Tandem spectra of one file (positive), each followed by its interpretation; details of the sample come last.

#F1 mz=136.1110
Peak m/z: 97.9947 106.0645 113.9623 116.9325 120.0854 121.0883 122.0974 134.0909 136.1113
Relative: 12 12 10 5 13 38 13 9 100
ion: - [C7H8N+ (C2H6 lost)] - - - - [C8H12N+ (CH2 lost)] - [C9H14N+ (precursor)]
Annotation: Ion formula C9H14N+; adduct and structure open. This scan alone may not settle the call. Estimated probability 0.96. Observed at 489 s.

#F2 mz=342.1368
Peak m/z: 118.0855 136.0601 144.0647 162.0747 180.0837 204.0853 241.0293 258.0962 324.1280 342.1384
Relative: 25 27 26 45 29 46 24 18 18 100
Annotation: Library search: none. No formula scored well. Neutral losses: C6H10O5 to 180.0837. Small ions: 118.0855 C5H12NO2+. Observed at 21 s.

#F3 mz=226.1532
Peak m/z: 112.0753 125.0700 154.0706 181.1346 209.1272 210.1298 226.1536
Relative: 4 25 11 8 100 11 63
ion: [C6H10NO+] [C6H9N2O+] - [C10H17N2O+ (CH3NO lost)] [C11H17N2O2+ (NH3 lost)] - [C11H20N3O2+ (precursor)]
Annotation: Likely formula C11H19N3O2 ([M+H]+, ion C11H20N3O2+). Class: Carboxylic acids and derivatives. This scan alone may not settle the call. Estimated probability 0.83. Observed at 24 s.
Ranked candidates for C11H19N3O2 [M+H]+: NCCCCC1NC(=O)C2CCCN2C1=O (0.35); not listed (0.65)

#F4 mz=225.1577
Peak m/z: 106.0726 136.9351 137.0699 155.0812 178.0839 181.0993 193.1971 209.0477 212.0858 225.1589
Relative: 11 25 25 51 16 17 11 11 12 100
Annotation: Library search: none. No formula scored well. Observed at 42 s.

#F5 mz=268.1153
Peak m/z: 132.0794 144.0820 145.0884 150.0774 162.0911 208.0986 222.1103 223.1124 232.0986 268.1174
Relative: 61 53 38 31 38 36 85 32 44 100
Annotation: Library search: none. Ranked ion formulas (unconfirmed): C11H19NNaO5+, score 0.11. Neutral losses: CH2O2 to 222.1103. Observed at 42 s.

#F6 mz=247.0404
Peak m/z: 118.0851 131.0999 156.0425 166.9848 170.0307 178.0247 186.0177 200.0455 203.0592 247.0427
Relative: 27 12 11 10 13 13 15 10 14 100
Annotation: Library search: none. No formula scored well. Observed at 20 s.

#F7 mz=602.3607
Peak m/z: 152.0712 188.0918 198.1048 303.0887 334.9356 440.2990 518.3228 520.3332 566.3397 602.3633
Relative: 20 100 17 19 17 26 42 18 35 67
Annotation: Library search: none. Ranked ion formulas (unconfirmed): C27H58NO9P2+, score 0.33. Neutral losses: 2 H2O to 566.3397. Observed at 539 s.

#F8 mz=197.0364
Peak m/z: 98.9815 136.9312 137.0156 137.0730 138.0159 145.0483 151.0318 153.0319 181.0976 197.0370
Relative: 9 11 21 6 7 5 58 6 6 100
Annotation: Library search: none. Ranked ion formulas (unconfirmed): C9H10O3P+, score 0.12. Neutral losses: C2H4O2 to 137.0156. Observed at 32 s.

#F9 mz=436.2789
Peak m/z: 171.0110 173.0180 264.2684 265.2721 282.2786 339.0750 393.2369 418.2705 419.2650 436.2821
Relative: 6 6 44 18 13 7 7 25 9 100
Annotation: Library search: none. No formula scored well. Observed at 520 s.

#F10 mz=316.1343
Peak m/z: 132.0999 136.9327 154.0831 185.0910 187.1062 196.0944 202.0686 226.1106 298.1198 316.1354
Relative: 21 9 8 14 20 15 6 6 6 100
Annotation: Ion formula probably C12H23NNaO7+. Another ion of the same compound would help confirm this. Observed at 26 s.

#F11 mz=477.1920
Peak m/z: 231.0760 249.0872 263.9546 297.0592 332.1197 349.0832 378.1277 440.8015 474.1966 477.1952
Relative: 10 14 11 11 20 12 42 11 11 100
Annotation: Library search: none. No formula scored well. Observed at 189 s.

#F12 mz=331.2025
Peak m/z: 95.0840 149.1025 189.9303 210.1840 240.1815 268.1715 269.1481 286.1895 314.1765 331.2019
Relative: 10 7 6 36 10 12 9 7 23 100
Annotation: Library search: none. Ranked ion formulas (unconfirmed): C19H27N2O3+, score 0.81. Top candidate: [M+H]+ of C19H26N2O3. Assuming C19H27N2O3+: main product ions: 314.1765 C19H24NO3+, 268.1715 C18H22NO+, 210.1840 C13H24NO+, 95.0840 C7H11+. Neutral losses: NH3 to 314.1765. Observed at 308 s.

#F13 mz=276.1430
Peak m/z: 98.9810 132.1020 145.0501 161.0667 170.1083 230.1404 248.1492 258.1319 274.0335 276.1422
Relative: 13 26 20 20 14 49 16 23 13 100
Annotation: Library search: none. Ranked ion formulas (unconfirmed): C12H22NO6+, score 0.76. Top candidate: [M+H]+ of C12H21NO6. Assuming C12H22NO6+: fragment formulas: 258.1319 C12H20NO5+, 248.1492 C11H22NO5+, 230.1404 C11H20NO4+, 145.0501 C6H9O4+, 132.1020 C6H14NO2+. Neutral losses: H2O to 258.1319. Observed at 25 s.

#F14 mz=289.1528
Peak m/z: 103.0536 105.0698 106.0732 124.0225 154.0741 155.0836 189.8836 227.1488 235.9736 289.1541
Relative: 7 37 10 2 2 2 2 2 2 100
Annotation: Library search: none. Ranked ion formulas (unconfirmed): C16H21N2O3+, score 0.37. Observed at 60 s.

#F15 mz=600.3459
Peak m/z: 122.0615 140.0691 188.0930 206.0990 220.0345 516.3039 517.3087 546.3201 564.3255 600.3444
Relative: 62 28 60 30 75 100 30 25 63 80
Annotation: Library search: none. No formula scored well. Neutral losses: 2 H2O to 564.3255. Observed at 544 s.

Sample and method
Organism: Fusobacterium periodonticum
MS platform: maXis
Sample metadata: material: biofilm extract
Study: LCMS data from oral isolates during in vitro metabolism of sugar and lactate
Tags: oral bacteria
Accession: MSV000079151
